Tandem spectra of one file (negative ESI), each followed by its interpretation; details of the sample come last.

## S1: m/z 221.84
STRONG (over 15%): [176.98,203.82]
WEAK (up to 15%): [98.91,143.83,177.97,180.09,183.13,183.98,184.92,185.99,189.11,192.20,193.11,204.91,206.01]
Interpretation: Likely inorganic or metal-containing ion. (p = 0.65). Retention 59.5 min. Energy setting: 35.

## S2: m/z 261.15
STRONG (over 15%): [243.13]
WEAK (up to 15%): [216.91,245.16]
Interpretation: Tentative composition C16H21O3-. Retention 60.8 min. Energy setting: 35.

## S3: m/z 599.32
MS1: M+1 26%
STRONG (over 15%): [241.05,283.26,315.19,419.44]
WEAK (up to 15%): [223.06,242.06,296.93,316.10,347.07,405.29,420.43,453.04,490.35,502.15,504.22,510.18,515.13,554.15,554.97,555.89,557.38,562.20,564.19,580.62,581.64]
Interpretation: A weak lead: LPI 18:0, C27H53O12P, [M-H]-. A better scan would help confirm this. (p = 0.53). Retention 61.2 min. Energy setting: 35.

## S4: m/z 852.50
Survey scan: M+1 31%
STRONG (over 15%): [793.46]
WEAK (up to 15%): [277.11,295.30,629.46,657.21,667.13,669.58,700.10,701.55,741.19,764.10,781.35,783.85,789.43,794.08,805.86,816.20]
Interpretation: A weak lead: PS 36:3, C42H76NO10P, [M-H+HCOONa]-. This ion alone may not settle the call. (p = 0.53). Retention 61.2 min. Energy setting: 35.

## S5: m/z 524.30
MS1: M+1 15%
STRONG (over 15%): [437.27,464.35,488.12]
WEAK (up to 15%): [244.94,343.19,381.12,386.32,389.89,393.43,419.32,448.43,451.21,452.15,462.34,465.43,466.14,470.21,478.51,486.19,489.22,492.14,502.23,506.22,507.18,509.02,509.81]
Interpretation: A weak lead: LPS 18:0, C24H48NO9P, [M-H]-. (p = 0.57). Retention 62.9 min. Energy setting: 35.

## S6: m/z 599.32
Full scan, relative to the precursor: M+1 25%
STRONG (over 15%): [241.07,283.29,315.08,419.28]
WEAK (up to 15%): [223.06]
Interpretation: Tentative composition C27H52O12P-. A better scan would help confirm this. Retention 64.8 min. Energy setting: 35.

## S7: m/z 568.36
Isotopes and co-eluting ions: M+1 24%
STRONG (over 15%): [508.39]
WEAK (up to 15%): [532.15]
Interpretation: Tentative composition C27H55NO9P-. A better scan would help confirm this. Retention 67.8 min. Energy setting: 35.

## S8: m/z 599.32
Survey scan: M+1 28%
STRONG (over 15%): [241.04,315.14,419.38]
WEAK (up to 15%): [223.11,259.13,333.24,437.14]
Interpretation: A weak lead: LPI 18:0, C27H53O12P, [M-H]-. A better scan would help confirm this. (p = 0.53). Retention 68.4 min. Energy setting: 35.

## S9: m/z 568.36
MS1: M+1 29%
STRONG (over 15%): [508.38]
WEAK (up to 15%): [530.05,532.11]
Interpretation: A weak lead: LPC 18:0, C26H54NO7P, [M+HCOO]-. (p = 0.51). Retention 69.3 min. Energy setting: 35.

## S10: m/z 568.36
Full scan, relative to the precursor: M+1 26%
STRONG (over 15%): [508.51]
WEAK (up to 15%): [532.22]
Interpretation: Tentative composition C27H55NO9P-. Retention 71.1 min. Energy setting: 35.

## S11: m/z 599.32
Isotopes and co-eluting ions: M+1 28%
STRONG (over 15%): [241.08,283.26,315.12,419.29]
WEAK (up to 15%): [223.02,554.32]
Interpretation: A weak lead: LPI 18:0, C27H53O12P, [M-H]-. (p = 0.56). Retention 71.7 min. Energy setting: 35.

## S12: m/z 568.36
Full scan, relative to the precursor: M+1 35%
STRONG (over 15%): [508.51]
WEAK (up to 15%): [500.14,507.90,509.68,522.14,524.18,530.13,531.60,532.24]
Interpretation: Tentative composition C27H55NO9P-. Retention 73.8 min. Energy setting: 35.

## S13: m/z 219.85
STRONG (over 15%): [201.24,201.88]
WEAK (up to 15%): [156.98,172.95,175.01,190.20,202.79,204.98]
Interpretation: Likely inorganic or metal-containing ion. (p = 0.65). Retention 74.3 min. Energy setting: 35.

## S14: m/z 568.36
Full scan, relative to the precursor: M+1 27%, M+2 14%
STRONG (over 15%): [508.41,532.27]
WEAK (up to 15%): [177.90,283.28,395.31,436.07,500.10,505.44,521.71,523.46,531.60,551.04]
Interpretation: Tentative composition C27H55NO9P-. Retention 74.3 min. Energy setting: 35.

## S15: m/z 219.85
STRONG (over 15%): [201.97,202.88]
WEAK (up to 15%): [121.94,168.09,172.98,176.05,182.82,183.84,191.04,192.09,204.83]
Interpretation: Likely inorganic or metal-containing ion. (p = 0.65). Retention 76.9 min. Energy setting: 35.

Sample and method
Listed for the study as a whole: food metagenome, blank sample
Instrument: LTQ-FT (Thermo Fisher Scientific)
Run details: food: Pork sausage Vienna; organism: food metagenome
Dataset: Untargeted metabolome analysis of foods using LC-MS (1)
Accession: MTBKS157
